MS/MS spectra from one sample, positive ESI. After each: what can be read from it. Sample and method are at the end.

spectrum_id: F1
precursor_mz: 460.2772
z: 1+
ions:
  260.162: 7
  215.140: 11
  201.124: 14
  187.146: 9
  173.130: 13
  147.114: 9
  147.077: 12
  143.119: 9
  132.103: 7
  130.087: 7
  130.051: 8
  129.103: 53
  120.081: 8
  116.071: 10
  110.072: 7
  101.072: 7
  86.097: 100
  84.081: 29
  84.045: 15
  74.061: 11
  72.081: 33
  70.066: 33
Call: C20H38N5O7+; most likely C20H37N5O7 as [M+H]+. No structure assigned. This scan alone may not settle the call. Confidence 0.91. Eluted at 2.2 min.
Peak assignments: 70.066 = C4H8N+; 72.081 = C4H10N+; 74.061 = C3H8NO+; 84.045 = C4H6NO+; 84.081 = C5H10N+; 86.097 = C5H12N+; 101.072 = C4H9N2O+; 110.072 = C5H8N3+; 116.071 = C5H10NO2+; 120.081 = C8H10N+; 129.103 = C6H13N2O+; 130.051 = C5H8NO3+; 130.087 = C6H12NO2+; 132.103 = C6H14NO2+; 143.119 = C7H15N2O+; 147.077 = C5H11N2O3+; 147.114 = C6H15N2O2+; 173.130 = C8H17N2O2+; 201.124 = C9H17N2O3+; 215.140 = C10H19N2O3+; 260.162 = C11H22N3O4+

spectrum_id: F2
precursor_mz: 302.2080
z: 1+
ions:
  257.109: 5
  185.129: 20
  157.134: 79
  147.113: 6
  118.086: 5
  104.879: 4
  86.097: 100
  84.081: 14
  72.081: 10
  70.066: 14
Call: [M+H]+ of C14H27N3O4; a weak lead is Ala-Ile-Val, CCC(C)C(NC(=O)C(C)N)C(=O)NC(C(=O)O)C(C)C or something close to it. Confidence 0.58. Eluted at 1.8 min.
Structure candidates for C14H27N3O4 [M+H]+, most likely first: 0.58 Ala-Ile-Val, CCC(C)C(NC(=O)C(C)N)C(=O)NC(C(=O)O)C(C)C; 0.06 Ala-Leu-Val, CC(C)CC(NC(=O)C(C)N)C(=O)NC(C(=O)O)C(C)C; 0.36 other
Peak assignments: 70.066 = C4H8N+; 72.081 = C4H10N+; 84.081 = C5H10N+; 86.097 = C5H12N+; 118.086 = C5H12NO2+; 147.113 = C6H15N2O2+; 157.134 = C8H17N2O+; 185.129 = C9H17N2O2+

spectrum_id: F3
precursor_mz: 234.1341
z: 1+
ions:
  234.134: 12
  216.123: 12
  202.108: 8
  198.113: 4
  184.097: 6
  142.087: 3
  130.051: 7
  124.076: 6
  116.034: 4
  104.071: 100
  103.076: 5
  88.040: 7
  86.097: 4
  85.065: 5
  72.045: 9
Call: [M+H]+ of C10H19NO5; best candidate, uncertain: Methyl pantothenate, COC(=O)CCNC(=O)C(O)C(C)(C)CO. Class: Carboxylic acids and derivatives. Confidence 0.64. Eluted at 1.5 min.
Structure candidates for C10H19NO5 [M+H]+, most likely first: 0.64 Methyl pantothenate, COC(=O)CCNC(=O)C(O)C(C)(C)CO; 0.36 other
Peak assignments: 72.045 = C3H6NO+; 85.065 = C5H9O+; 88.040 = C3H6NO2+; 103.076 = C5H11O2+; 104.071 = C4H10NO2+; 116.034 = C4H6NO3+; 124.076 = C7H10NO+; 130.051 = C5H8NO3+; 184.097 = C9H14NO3+ (CH6O2 lost); 202.108 = C9H16NO4+ (CH4O lost); 216.123 = C10H18NO4+ (H2O lost); 234.134 = C10H20NO5+ precursor

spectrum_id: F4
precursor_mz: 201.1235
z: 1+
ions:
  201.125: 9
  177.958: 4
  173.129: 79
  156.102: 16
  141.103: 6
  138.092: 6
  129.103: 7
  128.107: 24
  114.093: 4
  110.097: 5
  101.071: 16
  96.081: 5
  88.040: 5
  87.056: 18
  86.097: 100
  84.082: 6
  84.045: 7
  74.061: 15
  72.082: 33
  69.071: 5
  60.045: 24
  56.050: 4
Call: C9H17N2O3+; most likely C9H16N2O3 as [M+H]+. No structure assigned. Class: Carboxylic acids and derivatives. Confidence 0.86. Eluted at 2.0 min.
Structure candidates for C9H16N2O3 [M+H]+, most likely first: 0.27 Cyclo-(Ile-Ser), CCC(C)C1NC(=O)C(CO)NC1=O; 0.19 CC(C)CC1N=C(O)C(CO)N=C1O; 0.54 other
Peak assignments: 60.045 = C2H6NO+; 69.071 = C5H9+; 72.082 = C4H10N+; 74.061 = C3H8NO+; 84.045 = C4H6NO+; 84.082 = C5H10N+; 86.097 = C5H12N+; 87.056 = C3H7N2O+; 88.040 = C3H6NO2+; 96.081 = C6H10N+; 101.071 = C4H9N2O+; 110.097 = C7H12N+ (C2H5NO3 lost); 128.107 = C7H14NO+ (C2H3NO2 lost); 129.103 = C6H13N2O+ (C3H4O2 lost); 138.092 = C8H12NO+ (CH5NO2 lost); 141.103 = C7H13N2O+ (C2H4O2 lost); 156.102 = C8H14NO2+ (CH3NO lost); 173.129 = C8H17N2O2+ (CO lost); 201.125 = C9H17N2O3+ precursor

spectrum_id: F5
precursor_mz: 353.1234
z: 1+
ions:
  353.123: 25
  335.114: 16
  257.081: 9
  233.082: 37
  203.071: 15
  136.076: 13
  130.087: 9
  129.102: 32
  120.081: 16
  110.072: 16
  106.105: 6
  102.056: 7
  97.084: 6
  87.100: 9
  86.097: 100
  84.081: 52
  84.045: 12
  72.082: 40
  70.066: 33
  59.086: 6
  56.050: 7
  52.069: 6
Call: Losses from the precursor: H2O to 335.114. Low-mass fragments fit 130.087 C6H12NO2+, 129.102 C6H13N2O+, 120.081 C8H10N+, 110.072 C5H8N3+, 102.056 C4H8NO2+, 86.097 C5H12N+, 84.081 C5H10N+, 72.082 C4H10N+, 59.086 C4H11+. Commonly read as 120.081 (phenylalanine immonium), 110.072 (histidine immonium), 86.097 (leucine or isoleucine immonium), though other structures fit. Eluted at 2.0 min.

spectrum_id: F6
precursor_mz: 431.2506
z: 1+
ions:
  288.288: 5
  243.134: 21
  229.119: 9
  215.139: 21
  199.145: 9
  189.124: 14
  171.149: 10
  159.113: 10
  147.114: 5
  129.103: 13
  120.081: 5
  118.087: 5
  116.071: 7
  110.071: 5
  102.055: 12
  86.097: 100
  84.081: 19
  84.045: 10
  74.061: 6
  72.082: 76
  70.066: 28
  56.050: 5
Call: [M+H]+ of C19H34N4O7; a weak lead is CCC(C)C(N)C(=O)NC(C)C(=O)NC(C(=O)NC(CCC(=O)O)C(=O)O)C(C)C or something close to it. Confidence 0.51. Eluted at 2.0 min.
Peak assignments: 56.050 = C3H6N+; 70.066 = C4H8N+; 72.082 = C4H10N+; 74.061 = C3H8NO+; 84.045 = C4H6NO+; 84.081 = C5H10N+; 86.097 = C5H12N+; 102.055 = C4H8NO2+; 110.071 = C5H8N3+; 116.071 = C5H10NO2+; 118.087 = C5H12NO2+; 120.081 = C8H10N+; 129.103 = C6H13N2O+; 147.114 = C6H15N2O2+; 159.113 = C7H15N2O2+; 171.149 = C9H19N2O+; 189.124 = C8H17N2O3+; 199.145 = C10H19N2O2+; 215.139 = C10H19N2O3+; 229.119 = C10H17N2O4+; 243.134 = C11H19N2O4+

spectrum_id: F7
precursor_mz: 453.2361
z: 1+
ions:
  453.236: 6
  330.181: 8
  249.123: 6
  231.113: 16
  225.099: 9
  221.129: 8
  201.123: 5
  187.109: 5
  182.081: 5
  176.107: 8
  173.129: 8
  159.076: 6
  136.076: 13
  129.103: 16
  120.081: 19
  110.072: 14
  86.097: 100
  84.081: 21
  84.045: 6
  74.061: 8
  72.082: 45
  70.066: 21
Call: Tentative composition C21H33N4O7+. Another ion of the same compound would help confirm this. Confidence 0.52. Eluted at 2.1 min.
Peak assignments: 70.066 = C4H8N+; 72.082 = C4H10N+; 74.061 = C3H8NO+; 84.045 = C4H6NO+; 84.081 = C5H10N+; 86.097 = C5H12N+; 110.072 = C5H8N3+; 120.081 = C8H10N+; 129.103 = C6H13N2O+; 136.076 = C8H10NO+; 159.076 = C6H11N2O3+; 173.129 = C8H17N2O2+; 176.107 = C11H14NO+; 182.081 = C9H12NO3+; 201.123 = C9H17N2O3+; 221.129 = C12H17N2O2+; 225.099 = C9H13N4O3+; 231.113 = C13H15N2O2+; 249.123 = C13H17N2O3+; 453.236 = C21H33N4O7+ precursor

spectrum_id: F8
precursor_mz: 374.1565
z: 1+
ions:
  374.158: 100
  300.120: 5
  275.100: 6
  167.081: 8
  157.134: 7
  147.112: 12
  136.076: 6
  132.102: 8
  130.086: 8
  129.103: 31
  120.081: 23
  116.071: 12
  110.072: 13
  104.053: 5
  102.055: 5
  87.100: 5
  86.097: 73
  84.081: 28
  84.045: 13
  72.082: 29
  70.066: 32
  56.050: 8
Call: Formula candidates: C15H24N3O8+ (score 0.63, explains 86%). If C15H24N3O8+: fragments: 300.120 C12H18N3O6+, 167.081 C8H11N2O2+, 157.134 C8H17N2O+, 147.112 C6H15N2O2+, 136.076 C8H10NO+, 132.102 C6H14NO2+, 130.086 C6H12NO2+, 129.103 C6H13N2O+, 120.081 C8H10N+, 116.071 C5H10NO2+, 110.072 C5H8N3+, 102.055 C4H8NO2+, 86.097 C5H12N+, 84.081 C5H10N+, 84.045 C4H6NO+, 72.082 C4H10N+, 70.066 C4H8N+, 56.050 C3H6N+. Eluted at 2.3 min.

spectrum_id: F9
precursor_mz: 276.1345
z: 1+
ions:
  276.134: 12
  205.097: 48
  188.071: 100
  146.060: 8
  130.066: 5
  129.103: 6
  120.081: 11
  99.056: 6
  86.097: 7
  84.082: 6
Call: [M+H]+ of C14H17N3O3; probably Alanyl-tryptophan, CC(N)C(=O)NC(Cc1c[nH]c2ccccc12)C(=O)O or a near isomer. Class: Carboxylic acids and derivatives. Confidence 0.72. Eluted at 1.5 min.
Structure candidates for C14H17N3O3 [M+H]+, most likely first: 0.72 Alanyl-tryptophan, CC(N)C(=O)NC(Cc1c[nH]c2ccccc12)C(=O)O; 0.28 other
Peak assignments: 84.082 = C5H10N+; 86.097 = C5H12N+; 99.056 = C4H7N2O+; 120.081 = C8H10N+; 129.103 = C6H13N2O+; 130.066 = C9H8N+; 146.060 = C9H8NO+; 188.071 = C11H10NO2+ (C3H8N2O lost); 205.097 = C11H13N2O2+ (C3H5NO lost); 276.134 = C14H18N3O3+ precursor

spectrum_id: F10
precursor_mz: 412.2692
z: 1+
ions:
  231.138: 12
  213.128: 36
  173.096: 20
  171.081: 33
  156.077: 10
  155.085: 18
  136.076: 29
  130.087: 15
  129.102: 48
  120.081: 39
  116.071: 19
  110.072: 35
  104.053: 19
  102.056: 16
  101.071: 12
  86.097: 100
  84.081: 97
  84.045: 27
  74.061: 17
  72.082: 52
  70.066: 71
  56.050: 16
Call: Low-mass fragments fit 156.077 C6H10N3O2+, 155.085 C12H11+, 136.076 C8H10NO+, 130.087 C6H12NO2+, 129.102 C6H13N2O+, 120.081 C8H10N+, 116.071 C5H10NO2+, 110.072 C5H8N3+, 102.056 C4H8NO2+, 101.071 C4H9N2O+, 86.097 C5H12N+, 84.081 C5H10N+, 84.045 C4H6NO+, 74.061 C3H8NO+, 72.082 C4H10N+, 70.066 C4H8N+. Commonly read as 136.076 (tyrosine immonium), 120.081 (phenylalanine immonium), 110.072 (histidine immonium), though other structures fit. Eluted at 2.3 min.

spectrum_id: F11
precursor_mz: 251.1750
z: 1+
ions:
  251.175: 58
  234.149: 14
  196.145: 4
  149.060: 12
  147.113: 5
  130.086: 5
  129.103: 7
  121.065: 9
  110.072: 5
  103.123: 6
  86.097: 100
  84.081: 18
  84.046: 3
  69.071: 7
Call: Tentative composition C14H23N2O2+. Confidence 0.80. Eluted at 1.1 min.
Peak assignments: 69.071 = C5H9+; 84.081 = C5H10N+; 86.097 = C5H12N+; 103.123 = C5H15N2+; 121.065 = C8H9O+; 129.103 = C6H13N2O+; 130.086 = C6H12NO2+; 147.113 = C6H15N2O2+; 149.060 = C9H9O2+; 234.149 = C14H20NO2+ (NH3 lost); 251.175 = C14H23N2O2+ precursor

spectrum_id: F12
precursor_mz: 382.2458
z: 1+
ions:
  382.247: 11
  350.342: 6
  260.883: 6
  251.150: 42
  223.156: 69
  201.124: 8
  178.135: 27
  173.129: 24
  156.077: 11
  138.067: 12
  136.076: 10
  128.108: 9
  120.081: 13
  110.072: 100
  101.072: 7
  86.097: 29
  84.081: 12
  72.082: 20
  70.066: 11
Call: [M+H]+ of C18H31N5O4; a weak lead is CCC(C)C(NC(=O)C(NC(=O)C(N)Cc1cnc[nH]1)C(C)CC)C(=O)O or something close to it. Class: Polypeptides. Confidence 0.52. Eluted at 1.1 min.
Structure candidates for C18H31N5O4 [M+H]+, most likely first: 0.16 CC(C)CC(NC(=O)C(CC(C)C)NC(=O)C(N)Cc1cnc[nH]1)C(=O)O; 0.08 CCC(C)C(NC(=O)C(CC(C)C)NC(=O)C(N)Cc1cnc[nH]1)C(=O)O; 0.08 CCC(C)C(NC(=O)C(NC(=O)C(N)Cc1cnc[nH]1)C(C)CC)C(=O)O; 0.06 CCC(C)C(NC(=O)C(N)Cc1cnc[nH]1)C(=O)NC(CC(C)C)C(=O)O; 0.62 other
Peak assignments: 70.066 = C4H8N+; 72.082 = C4H10N+; 84.081 = C5H10N+; 86.097 = C5H12N+; 101.072 = C4H9N2O+; 110.072 = C5H8N3+; 120.081 = C8H10N+; 128.108 = C7H14NO+; 136.076 = C8H10NO+; 138.067 = C6H8N3O+; 156.077 = C6H10N3O2+; 173.129 = C8H17N2O2+; 178.135 = C10H16N3+; 201.124 = C9H17N2O3+; 223.156 = C11H19N4O+; 251.150 = C12H19N4O2+; 382.247 = C18H32N5O4+ precursor

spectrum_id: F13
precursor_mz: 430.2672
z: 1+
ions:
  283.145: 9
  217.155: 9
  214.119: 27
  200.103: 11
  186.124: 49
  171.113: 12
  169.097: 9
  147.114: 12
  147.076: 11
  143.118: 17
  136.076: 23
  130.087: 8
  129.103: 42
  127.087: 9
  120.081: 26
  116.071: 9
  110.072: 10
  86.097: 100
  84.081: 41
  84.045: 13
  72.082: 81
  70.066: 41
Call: C19H36N5O6+; most likely C19H35N5O6 as [M+H]+. No structure assigned. This scan alone may not settle the call. Confidence 0.89. Eluted at 2.1 min.
Peak assignments: 70.066 = C4H8N+; 72.082 = C4H10N+; 84.045 = C4H6NO+; 84.081 = C5H10N+; 86.097 = C5H12N+; 110.072 = C5H8N3+; 116.071 = C5H10NO2+; 120.081 = C8H10N+; 127.087 = C6H11N2O+; 129.103 = C6H13N2O+; 130.087 = C6H12NO2+; 136.076 = C8H10NO+; 143.118 = C7H15N2O+; 147.076 = C5H11N2O3+; 147.114 = C6H15N2O2+; 169.097 = C8H13N2O2+; 171.113 = C8H15N2O2+; 186.124 = C8H16N3O2+; 200.103 = C8H14N3O3+; 214.119 = C9H16N3O3+; 217.155 = C10H21N2O3+; 283.145 = C17H19N2O2+

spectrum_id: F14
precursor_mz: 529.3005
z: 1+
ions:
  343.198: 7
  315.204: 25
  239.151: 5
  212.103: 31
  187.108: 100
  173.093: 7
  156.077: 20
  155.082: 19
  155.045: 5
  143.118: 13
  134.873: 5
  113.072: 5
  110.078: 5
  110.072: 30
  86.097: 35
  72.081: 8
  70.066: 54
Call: Low-mass fragments fit 173.093 C7H13N2O3+, 156.077 C6H10N3O2+, 155.082 C7H11N2O2+, 143.118 C7H15N2O+, 86.097 C5H12N+, 72.081 C4H10N+, 70.066 C4H8N+. Commonly read as 86.097 (leucine or isoleucine immonium), 70.066 (proline immonium), though other structures fit. Eluted at 2.0 min.

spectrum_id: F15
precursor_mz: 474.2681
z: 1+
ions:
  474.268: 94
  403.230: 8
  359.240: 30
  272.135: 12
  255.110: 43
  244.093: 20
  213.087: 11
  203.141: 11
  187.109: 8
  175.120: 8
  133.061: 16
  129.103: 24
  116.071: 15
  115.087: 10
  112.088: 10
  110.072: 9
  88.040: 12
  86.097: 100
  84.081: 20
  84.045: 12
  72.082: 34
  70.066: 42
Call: Low-mass fragments fit 129.103 C6H13N2O+, 116.071 C5H10NO2+, 115.087 C5H11N2O+, 112.088 C5H10N3+, 110.072 C5H8N3+, 88.040 C3H6NO2+, 86.097 C5H12N+, 84.081 C5H10N+, 72.082 C4H10N+, 70.066 C4H8N+. Commonly read as 86.097 (leucine or isoleucine immonium), 84.081 (lysine or pipecolate immonium), 70.066 (proline immonium), though other structures fit. Eluted at 2.1 min.

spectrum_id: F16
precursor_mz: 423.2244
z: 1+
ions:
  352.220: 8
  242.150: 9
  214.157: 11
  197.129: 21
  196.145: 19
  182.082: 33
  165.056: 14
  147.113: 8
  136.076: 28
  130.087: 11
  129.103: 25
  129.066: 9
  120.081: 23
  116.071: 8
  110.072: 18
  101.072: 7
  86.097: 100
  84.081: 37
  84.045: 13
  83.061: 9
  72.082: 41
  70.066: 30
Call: [M+H]+ of C20H30N4O6; a weak lead is Gln-Leu-Tyr, CC(C)CC(NC(=O)C(N)CCC(N)=O)C(=O)NC(Cc1ccc(O)cc1)C(=O)O or something close to it. Class: Polypeptides. Confidence 0.52. Eluted at 2.1 min.
Peak assignments: 70.066 = C4H8N+; 72.082 = C4H10N+; 83.061 = C4H7N2+; 84.045 = C4H6NO+; 84.081 = C5H10N+; 86.097 = C5H12N+; 101.072 = C4H9N2O+; 110.072 = C5H8N3+; 116.071 = C5H10NO2+; 120.081 = C8H10N+; 129.066 = C5H9N2O2+; 129.103 = C6H13N2O+; 130.087 = C6H12NO2+; 136.076 = C8H10NO+; 147.113 = C6H15N2O2+; 165.056 = C9H9O3+; 182.082 = C9H12NO3+; 196.145 = C10H18N3O+; 197.129 = C10H17N2O2+; 242.150 = C11H20N3O3+

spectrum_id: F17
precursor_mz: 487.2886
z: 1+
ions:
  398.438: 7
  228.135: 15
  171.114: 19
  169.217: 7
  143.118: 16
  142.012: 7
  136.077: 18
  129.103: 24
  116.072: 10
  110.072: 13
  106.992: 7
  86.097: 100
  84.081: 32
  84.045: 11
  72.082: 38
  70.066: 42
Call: Low-mass fragments fit 171.114 C8H15N2O2+, 143.118 C7H15N2O+, 136.077 C8H10NO+, 129.103 C6H13N2O+, 86.097 C5H12N+, 84.081 C5H10N+, 72.082 C4H10N+, 70.066 C4H8N+. Commonly read as 136.077 (tyrosine immonium), 86.097 (leucine or isoleucine immonium), 84.081 (lysine or pipecolate immonium), though other structures fit. Eluted at 2.1 min.

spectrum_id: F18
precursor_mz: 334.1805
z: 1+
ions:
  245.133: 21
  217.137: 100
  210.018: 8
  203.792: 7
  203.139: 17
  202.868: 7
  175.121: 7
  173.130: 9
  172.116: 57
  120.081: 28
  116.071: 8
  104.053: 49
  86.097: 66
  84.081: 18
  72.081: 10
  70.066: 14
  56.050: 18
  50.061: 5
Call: [M+H]+ of C14H27N3O4S; a weak lead is Met-Leu-Ala, CSCCC(N)C(=O)NC(CC(C)C)C(=O)NC(C)C(=O)O or something close to it. Confidence 0.51. Eluted at 1.3 min.
Structure candidates for C14H27N3O4S [M+H]+, most likely first: 0.13 Met-Leu-Ala, CSCCC(N)C(=O)NC(CC(C)C)C(=O)NC(C)C(=O)O; 0.09 Met-Ile-Ala, CCC(C)C(NC(=O)C(N)CCSC)C(=O)NC(C)C(=O)O; 0.78 other
Peak assignments: 56.050 = C3H6N+; 70.066 = C4H8N+; 72.081 = C4H10N+; 84.081 = C5H10N+; 86.097 = C5H12N+; 104.053 = C4H10NS+; 116.071 = C5H10NO2+; 120.081 = C8H10N+; 172.116 = C9H18NS+; 173.130 = C8H17N2O2+; 203.139 = C9H19N2O3+; 217.137 = C10H21N2OS+; 245.133 = C11H21N2O2S+ (C3H7NO2 lost)

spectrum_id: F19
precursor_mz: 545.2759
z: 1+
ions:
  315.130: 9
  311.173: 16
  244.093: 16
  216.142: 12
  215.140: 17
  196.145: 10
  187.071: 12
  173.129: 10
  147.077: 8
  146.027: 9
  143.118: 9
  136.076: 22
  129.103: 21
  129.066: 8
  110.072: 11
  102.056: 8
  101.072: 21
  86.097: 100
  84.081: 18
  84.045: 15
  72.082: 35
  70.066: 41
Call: Low-mass fragments fit 173.129 C8H17N2O2+, 147.077 C5H11N2O3+, 136.076 C8H10NO+, 129.103 C6H13N2O+, 129.066 C5H9N2O2+, 110.072 C5H8N3+, 102.056 C4H8NO2+, 101.072 C4H9N2O+, 86.097 C5H12N+, 84.081 C5H10N+, 84.045 C4H6NO+, 72.082 C4H10N+, 70.066 C4H8N+. Commonly read as 136.076 (tyrosine immonium), 86.097 (leucine or isoleucine immonium), 84.081 (lysine or pipecolate immonium), though other structures fit. Eluted at 2.4 min.

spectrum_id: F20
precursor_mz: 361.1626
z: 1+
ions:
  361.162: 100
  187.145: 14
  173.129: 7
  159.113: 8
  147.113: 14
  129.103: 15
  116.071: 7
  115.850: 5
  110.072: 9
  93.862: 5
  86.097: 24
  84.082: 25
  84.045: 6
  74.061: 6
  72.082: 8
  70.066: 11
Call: Low-mass fragments fit 173.129 C8H17N2O2+, 159.113 C7H15N2O2+, 147.113 C6H15N2O2+, 129.103 C6H13N2O+, 116.071 C5H10NO2+, 86.097 C5H12N+, 84.082 C5H10N+, 84.045 C4H6NO+, 72.082 C4H10N+. Commonly read as 86.097 (leucine or isoleucine immonium), 84.082 (lysine or pipecolate immonium), 84.045 (glutamate or glutamine fragment), though other structures fit. Formula candidates: C16H21N6O4+ (score 0.29, explains 79%). Eluted at 1.1 min.

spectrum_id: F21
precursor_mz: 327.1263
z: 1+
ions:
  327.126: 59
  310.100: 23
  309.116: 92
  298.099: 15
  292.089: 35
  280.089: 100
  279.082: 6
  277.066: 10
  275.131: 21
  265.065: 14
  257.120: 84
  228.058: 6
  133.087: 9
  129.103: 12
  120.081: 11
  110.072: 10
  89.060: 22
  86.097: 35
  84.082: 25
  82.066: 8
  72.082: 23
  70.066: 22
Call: [M+H]+ of C19H19ClN2O; a weak lead is OC1Cc2cccnc2C(=C2CCNCC2)c2ccc(Cl)cc21 or something close to it. Class: Benzazepines. Confidence 0.50. Eluted at 2.2 min.
Structure candidates for C19H19ClN2O [M+H]+, most likely first: 0.11 OC1Cc2cccnc2C(=C2CCNCC2)c2ccc(Cl)cc21; 0.09 OC1Cc2cc(Cl)ccc2C(=C2CCNCC2)c2ncccc21; 0.04 [O-][n+]1cccc2c1C(=C1CCNCC1)c1ccc(Cl)cc1CC2; 0.03 OC1(C2CCNCC2)c2ccc(Cl)cc2C=Cc2cccnc21; 0.73 other
Peak assignments: 70.066 = C4H8N+; 72.082 = C4H10N+; 82.066 = C5H8N+; 84.082 = C5H10N+; 86.097 = C5H12N+; 120.081 = C8H10N+; 129.103 = C6H13N2O+; 228.058 = C14H11ClN+ (C5H9NO lost); 257.120 = C19H15N+•; 280.089 = C18H15ClN+ (CH5NO lost); 292.089 = C19H15ClN+ (H2O + NH3 lost); 309.116 = C19H18ClN2+ (H2O lost); 310.100 = C19H17ClNO+ (NH3 lost); 327.126 = C19H20ClN2O+ precursor

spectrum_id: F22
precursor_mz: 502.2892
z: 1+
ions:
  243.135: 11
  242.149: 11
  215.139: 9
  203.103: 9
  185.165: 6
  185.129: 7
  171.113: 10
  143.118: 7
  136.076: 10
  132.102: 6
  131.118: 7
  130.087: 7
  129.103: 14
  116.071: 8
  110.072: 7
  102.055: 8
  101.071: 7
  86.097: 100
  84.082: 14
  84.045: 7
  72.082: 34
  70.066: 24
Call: Tentative composition C22H40N5O8+. Confidence 0.68. Eluted at 2.3 min.
Peak assignments: 70.066 = C4H8N+; 72.082 = C4H10N+; 84.045 = C4H6NO+; 84.082 = C5H10N+; 86.097 = C5H12N+; 101.071 = C4H9N2O+; 102.055 = C4H8NO2+; 110.072 = C5H8N3+; 116.071 = C5H10NO2+; 129.103 = C6H13N2O+; 130.087 = C6H12NO2+; 131.118 = C6H15N2O+; 132.102 = C6H14NO2+; 136.076 = C8H10NO+; 143.118 = C7H15N2O+; 171.113 = C8H15N2O2+; 185.129 = C9H17N2O2+; 185.165 = C10H21N2O+; 203.103 = C8H15N2O4+; 215.139 = C10H19N2O3+; 243.135 = C11H19N2O4+

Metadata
Sample origin: Homo sapiens
MS platform: Q Exactive
Study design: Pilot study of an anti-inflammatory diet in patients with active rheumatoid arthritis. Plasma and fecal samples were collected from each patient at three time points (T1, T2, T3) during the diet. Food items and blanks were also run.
Sample: treatment: anti-inflammatory diet; method: C18 reverse phase, ESI positive, Q Exactive; material: feces; extract: methanol-water (1:1); clinical group: rheumatoid arthritis; time: visit T1
Data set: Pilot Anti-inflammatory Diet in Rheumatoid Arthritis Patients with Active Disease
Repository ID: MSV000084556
